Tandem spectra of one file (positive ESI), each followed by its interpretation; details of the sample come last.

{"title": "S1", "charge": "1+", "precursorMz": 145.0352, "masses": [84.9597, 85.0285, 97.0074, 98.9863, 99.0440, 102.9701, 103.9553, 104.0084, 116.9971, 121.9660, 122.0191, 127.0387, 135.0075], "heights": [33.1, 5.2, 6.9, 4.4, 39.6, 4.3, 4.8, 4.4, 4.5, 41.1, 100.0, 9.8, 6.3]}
Small ions: 99.0440 C5H7O2+, 85.0285 C4H5O2+. Eluted at 19 s.

{"title": "S2", "charge": "1+", "precursorMz": 282.0758, "masses": [210.0549, 210.0909, 238.0860, 282.0757], "heights": [15.0, 8.4, 93.8, 100.0], "assignment": ["C13H8NO2+", "C14H12NO+", "C15H12NO2+", "precursor"]}
Ion C16H12NO4+, likely [M+H]+ of C16H11NO4; structure open. Eluted at 31 s.

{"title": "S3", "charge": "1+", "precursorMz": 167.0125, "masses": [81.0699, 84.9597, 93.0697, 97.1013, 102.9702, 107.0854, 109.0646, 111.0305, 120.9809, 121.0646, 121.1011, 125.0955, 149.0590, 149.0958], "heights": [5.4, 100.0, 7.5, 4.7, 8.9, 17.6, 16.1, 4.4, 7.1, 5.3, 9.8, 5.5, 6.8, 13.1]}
Likely calcium adduct ion: CaC5H7N2O2+. Eluted at 125 s.

{"title": "S4", "charge": "1+", "precursorMz": 378.1540, "masses": [148.0754, 177.9108, 183.9143, 214.0857, 228.1014, 256.0968, 272.0925, 276.1224, 288.1226, 289.3461, 290.1381, 300.0857, 300.1201, 302.1392, 314.1008, 332.1127, 360.1436, 378.1544], "heights": [13.5, 6.6, 6.6, 11.7, 16.3, 14.1, 13.8, 12.5, 8.0, 6.2, 9.0, 22.2, 6.9, 6.0, 56.2, 30.2, 24.8, 100.0], "assignment": ["C9H10NO+", "", "", "C13H12NO2+", "C14H14NO2+", "C15H14NO3+", "", "C15H18NO4+", "C16H18NO4+", "", "C16H20NO4+", "C16H14NO5+", "C14H20O7+•", "C17H20NO4+", "", "C17H18NO6+", "C19H22NO6+", "precursor"]}
Ion formula probably C19H24NO7+. Eluted at 126 s.

{"title": "S5", "charge": "1+", "precursorMz": 307.0852, "masses": [93.0333, 95.0604, 108.0442, 120.0442, 122.0711, 123.0788, 124.0867, 136.0391, 138.0547, 148.0502, 184.0060, 204.0434, 241.1079, 307.0854], "heights": [6.0, 1.8, 3.2, 9.5, 4.0, 12.7, 36.7, 12.5, 4.2, 11.9, 26.9, 45.9, 19.8, 100.0], "assignment": ["C6H5O+", "C5H7N2+", "C6H6NO+", "C7H6NO+", "C6H8N3+", "C6H9N3+•", "C6H10N3+", "C7H6NO2+", "C7H8NO2+", "C7H6N3O+", "C7H6NO3S+", "C6H10N3O3S+", "C13H13N4O+", "precursor"]}
[M+H]+ of C13H14N4O3S, probably Cc1cc(C)nc(NS(=O)(=O)c2ccc(NC=O)cc2)n1. Class: Benzene and substituted derivatives. Eluted at 138 s.
Ranked candidates for C13H14N4O3S [M+H]+: Cc1cc(C)nc(NS(=O)(=O)c2ccc(NC=O)cc2)n1 (0.73); something else (0.27)

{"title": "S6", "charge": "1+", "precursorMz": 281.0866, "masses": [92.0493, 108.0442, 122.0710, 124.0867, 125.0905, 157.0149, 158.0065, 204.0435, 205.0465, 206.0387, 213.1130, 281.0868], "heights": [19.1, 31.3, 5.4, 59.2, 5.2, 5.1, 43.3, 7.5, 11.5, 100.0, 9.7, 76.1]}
Small ions: 124.0867 C6H10N3+, 122.0710 C6H8N3+, 108.0442 C6H6NO+, 92.0493 C6H6N+. Eluted at 140 s.

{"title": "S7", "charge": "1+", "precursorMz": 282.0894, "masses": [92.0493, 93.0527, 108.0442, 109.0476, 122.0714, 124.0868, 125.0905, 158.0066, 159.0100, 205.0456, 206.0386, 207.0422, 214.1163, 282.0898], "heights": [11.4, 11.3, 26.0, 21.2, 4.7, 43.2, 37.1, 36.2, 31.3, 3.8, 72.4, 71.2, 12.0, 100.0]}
Small ions: 124.0868 C6H10N3+, 122.0714 C6H8N3+, 108.0442 C6H6NO+, 92.0493 C6H6N+. Eluted at 142 s.

{"title": "S8", "charge": "1+", "precursorMz": 310.1066, "masses": [210.0548, 238.0859, 282.0757, 310.1069], "heights": [4.7, 66.4, 33.7, 100.0], "assignment": ["C13H8NO2+", "C15H12NO2+", "C16H12NO4+", "precursor"]}
Ion formula probably C18H16NO4+. Eluted at 144 s.

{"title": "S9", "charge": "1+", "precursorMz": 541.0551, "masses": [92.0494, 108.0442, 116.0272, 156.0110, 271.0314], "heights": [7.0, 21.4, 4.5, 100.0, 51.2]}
Possibly a dimer of the ion at 271.0314. Small ions: 108.0442 C6H6NO+, 92.0494 C6H6N+. Eluted at 145 s.

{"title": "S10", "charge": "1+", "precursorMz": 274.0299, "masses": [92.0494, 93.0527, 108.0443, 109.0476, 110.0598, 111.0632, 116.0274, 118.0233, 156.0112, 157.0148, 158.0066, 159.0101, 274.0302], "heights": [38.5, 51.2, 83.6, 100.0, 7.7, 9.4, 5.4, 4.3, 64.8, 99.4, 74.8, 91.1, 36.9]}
Small ions: 108.0443 C6H6NO+, 92.0494 C6H6N+. Eluted at 146 s.

{"title": "S11", "charge": "1+", "precursorMz": 302.1380, "masses": [238.0859, 270.1119, 302.1383], "heights": [100.0, 79.0, 18.8], "assignment": ["C15H12NO2+", "C16H16NO3+", "precursor"]}
Ion formula probably C17H20NO4+. Eluted at 152 s.
Ranked candidates for C17H19NO4 [M+H]+: COC(=O)C1=C(C)NC(C)=C(C(=O)OC)C1c1ccccc1 (0.07); CCc1ccc(C2C(C(=O)OC)=CNC=C2C(=O)OC)cc1 (0.04); something else (0.89)

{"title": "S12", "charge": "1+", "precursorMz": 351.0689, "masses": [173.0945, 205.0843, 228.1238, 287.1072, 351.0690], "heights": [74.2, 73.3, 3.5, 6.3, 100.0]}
Not annotated. Eluted at 156 s.

{"title": "S13", "charge": "1+", "precursorMz": 366.1543, "masses": [149.0835, 149.1197, 163.0988, 164.1068, 175.0988, 176.1067, 177.1146, 192.1015, 200.1065, 204.1017, 212.1071, 216.1019, 221.1045, 228.1015, 244.0968, 246.1122, 274.1434, 366.1541], "heights": [17.8, 37.3, 23.1, 87.4, 73.7, 43.4, 71.1, 14.9, 16.1, 56.3, 18.5, 19.0, 19.1, 24.7, 15.6, 23.7, 18.1, 100.0], "assignment": ["C9H11NO+•", "C10H15N+•", "C10H13NO+•", "C10H14NO+", "C11H13NO+•", "C11H14NO+", "C11H15NO+•", "C11H14NO2+", "C13H14NO+", "C12H14NO2+", "C14H14NO+", "C13H14NO2+", "C12H15NO3+•", "C14H14NO2+", "C14H14NO3+", "C14H16NO3+", "C16H20NO3+", "precursor"]}
Ion formula probably C18H24NO7+. Eluted at 160 s.

{"title": "S14", "charge": "1+", "precursorMz": 494.1849, "masses": [160.1120, 188.1056, 206.1170, 251.1533, 252.1251, 279.1124, 279.1486, 280.1203, 281.1277, 307.1431, 308.1520, 311.1021, 322.1301, 323.1386, 339.1330, 340.1423, 466.1530, 494.1847], "heights": [3.9, 2.4, 1.3, 2.6, 1.8, 8.4, 1.6, 13.8, 2.9, 3.0, 5.1, 4.0, 1.3, 1.8, 1.4, 1.7, 17.3, 100.0], "assignment": ["C11H14N+", "C10H12N4+•", "C12H16NO2+", "", "", "", "", "", "", "", "C19H20N2O2+•", "C17H15N2O4+", "C17H16N5O2+", "C19H19N2O3+", "C19H19N2O4+", "C14H22N5O3S+", "C23H24N5O4S+", "precursor"]}
Ion formula probably C25H28N5O4S+. Eluted at 162 s.
Ranked candidates for C25H27N5O4S [M+H]+: CCN(CC)c1ccc2cc(Nc3ccc(S(=O)(=O)Nc4nc(C)cc(C)n4)cc3)c(=O)oc2c1 (in silico) (0.11); something else (0.89)

{"title": "S15", "charge": "1+", "precursorMz": 394.1487, "masses": [90.0318, 157.0905, 163.0986, 170.8488, 199.8441, 215.0951, 216.1027, 244.0966, 258.1125, 274.1058, 288.1228, 301.0182, 302.1016, 316.1163, 348.1437, 376.1381, 376.1838, 394.1493], "heights": [5.2, 4.9, 6.0, 5.1, 4.5, 5.2, 6.1, 22.2, 24.0, 10.7, 7.3, 5.9, 16.0, 8.6, 8.6, 100.0, 7.6, 90.3], "assignment": ["", "", "", "", "", "", "", "C14H14NO3+", "C15H16NO3+", "", "C16H18NO4+", "", "C16H16NO5+", "", "C18H22NO6+", "C19H22NO7+", "", "precursor"]}
Ion formula probably C19H24NO8+. Eluted at 162 s.

{"title": "S16", "charge": "1+", "precursorMz": 340.1171, "masses": [210.0542, 254.0443, 282.0756, 312.0861, 340.1173], "heights": [10.9, 12.0, 100.0, 4.3, 67.3], "assignment": ["C13H8NO2+", "C14H8NO4+", "C16H12NO4+", "C17H14NO5+", "precursor"]}
Ion formula probably C19H18NO5+. Eluted at 167 s.

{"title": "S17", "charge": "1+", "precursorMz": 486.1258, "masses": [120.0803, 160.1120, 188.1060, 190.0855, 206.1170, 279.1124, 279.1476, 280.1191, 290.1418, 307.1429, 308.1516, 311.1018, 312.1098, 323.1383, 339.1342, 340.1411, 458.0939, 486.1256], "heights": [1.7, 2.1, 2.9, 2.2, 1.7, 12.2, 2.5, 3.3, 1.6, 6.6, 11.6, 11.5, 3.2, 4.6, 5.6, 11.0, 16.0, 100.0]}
Mass differences fit C2H4 to 458.0939. Small ions: 160.1120 C11H14N+, 120.0803 C8H10N+. Eluted at 176 s.

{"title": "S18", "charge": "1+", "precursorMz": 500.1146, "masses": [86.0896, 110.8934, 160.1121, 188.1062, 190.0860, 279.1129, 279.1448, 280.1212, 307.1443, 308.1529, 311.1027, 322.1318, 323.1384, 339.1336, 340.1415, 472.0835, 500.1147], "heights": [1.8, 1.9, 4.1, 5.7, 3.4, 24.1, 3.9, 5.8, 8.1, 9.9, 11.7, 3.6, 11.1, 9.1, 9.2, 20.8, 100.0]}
Mass differences fit C2H4 to 472.0835. Small ions: 160.1121 C11H14N+. Eluted at 180 s.

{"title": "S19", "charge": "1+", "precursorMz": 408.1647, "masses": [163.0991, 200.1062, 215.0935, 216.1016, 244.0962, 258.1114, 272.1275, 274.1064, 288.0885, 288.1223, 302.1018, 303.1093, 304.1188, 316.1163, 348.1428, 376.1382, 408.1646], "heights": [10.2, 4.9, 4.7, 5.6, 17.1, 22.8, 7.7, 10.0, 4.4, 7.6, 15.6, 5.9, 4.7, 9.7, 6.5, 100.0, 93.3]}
Mass differences fit CH4O to 376.1382. Ranked ion formulas (unconfirmed): C20H26NO8+ (85% of fragment height). If C20H26NO8+: peaks explained: 376.1382 C19H22NO7+, 348.1428 C18H22NO6+, 302.1018 C16H16NO5+, 288.1223 C16H18NO4+, 274.1064 C15H16NO4+, 272.1275 C16H18NO3+, 258.1114 C15H16NO3+, 244.0962 C14H14NO3+, 216.1016 C13H14NO2+, 200.1062 C13H14NO+. Eluted at 188 s.

{"title": "S20", "charge": "1+", "precursorMz": 264.0798, "masses": [77.0387, 95.0491, 96.0681, 105.0446, 123.0788, 125.0708, 141.0002, 198.1021, 204.0432, 246.0694, 264.0797], "heights": [3.7, 22.2, 1.7, 4.1, 20.9, 2.8, 26.5, 12.0, 3.3, 3.1, 100.0], "assignment": ["C6H5+ phenyl", "C6H7O+", "", "C6H5N2+", "C6H9N3+•", "C6H9N2O+", "C6H5O2S+", "C12H12N3+", "", "C12H12N3OS+", "precursor"]}
[M+H]+ of C12H13N3O2S, probably N-(4,6-dimethylpyrimidin-2-yl)benzenesulfonamide, Cc1cc(C)nc(NS(=O)(=O)c2ccccc2)n1. Eluted at 191 s.
Ranked candidates for C12H13N3O2S [M+H]+: N-(4,6-dimethylpyrimidin-2-yl)benzenesulfonamide, Cc1cc(C)nc(NS(=O)(=O)c2ccccc2)n1 (0.76); something else (0.24)

{"title": "S21", "charge": "1+", "precursorMz": 205.1310, "masses": [84.9596, 145.0637, 149.0227, 163.1112, 173.0367, 178.1201, 205.1314], "heights": [9.2, 6.0, 11.5, 5.5, 5.9, 87.8, 100.0], "assignment": ["", "", "", "", "", "C9H17NNaO+", "precursor"]}
Ion C10H18N2NaO+, likely [M+Na]+ of C10H18N2O; structure open. This ion alone may not settle the call. Eluted at 196 s.

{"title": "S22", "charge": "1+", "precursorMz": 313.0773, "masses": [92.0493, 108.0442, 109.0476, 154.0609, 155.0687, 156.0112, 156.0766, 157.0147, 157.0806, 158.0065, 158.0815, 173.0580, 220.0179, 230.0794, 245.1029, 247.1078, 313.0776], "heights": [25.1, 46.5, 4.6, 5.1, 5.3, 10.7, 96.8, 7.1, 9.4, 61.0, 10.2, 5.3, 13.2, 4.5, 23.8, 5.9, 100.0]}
Small ions: 156.0766 C6H10N3O2+, 154.0609 C6H8N3O2+, 108.0442 C6H6NO+, 92.0493 C6H6N+. Ranked ion formulas (unconfirmed): C11H13N4O7+ (63% of fragment height). Eluted at 208 s.

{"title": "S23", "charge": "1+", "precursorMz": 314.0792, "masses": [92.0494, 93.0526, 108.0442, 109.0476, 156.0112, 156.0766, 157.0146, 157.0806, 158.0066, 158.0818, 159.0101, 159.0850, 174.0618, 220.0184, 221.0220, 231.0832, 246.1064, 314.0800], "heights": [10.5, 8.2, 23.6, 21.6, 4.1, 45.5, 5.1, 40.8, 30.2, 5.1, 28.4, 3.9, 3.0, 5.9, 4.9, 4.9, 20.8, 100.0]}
Small ions: 156.0766 C6H10N3O2+, 108.0442 C6H6NO+, 92.0494 C6H6N+. Eluted at 208 s.

{"title": "S24", "charge": "1+", "precursorMz": 410.1805, "masses": [178.0862, 204.1017, 228.1019, 237.1351, 256.0959, 260.1276, 272.0909, 300.0864, 304.1184, 318.0968, 318.1324, 332.1125, 332.1482, 336.1442, 346.1282, 350.1592, 378.1548, 382.1857], "heights": [36.6, 41.9, 31.7, 12.4, 29.4, 18.6, 26.3, 57.7, 35.2, 16.2, 29.7, 21.7, 18.0, 12.1, 23.0, 100.0, 30.2, 53.6], "assignment": ["C10H12NO2+", "C12H14NO2+", "C14H14NO2+", "C13H19NO3+•", "", "C15H18NO3+", "", "", "C16H18NO5+", "", "C17H20NO5+", "C17H18NO6+", "C18H22NO5+", "C17H22NO6+", "C18H20NO6+", "C18H24NO6+", "C19H24NO7+", "C19H28NO7+"]}
Ion C20H28NO8+, likely [M+H]+ of C20H27NO8; structure open. Eluted at 216 s.

{"title": "S25", "charge": "1+", "precursorMz": 377.0886, "masses": [264.0728, 265.0827, 281.1006, 317.3661, 345.0612], "heights": [12.3, 9.3, 100.0, 5.0, 18.4], "assignment": ["C12H12N2O5+•", "", "C13H14N4NaO2+", "", ""]}
Ion C14H18N4NaO5S+, likely [M+Na]+ of C14H18N4O5S; structure open. This ion alone may not settle the call. Eluted at 234 s.

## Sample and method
Instrument: Q Exactive
Sample metadata: run type: blank
Data set: Homechem LCMS data
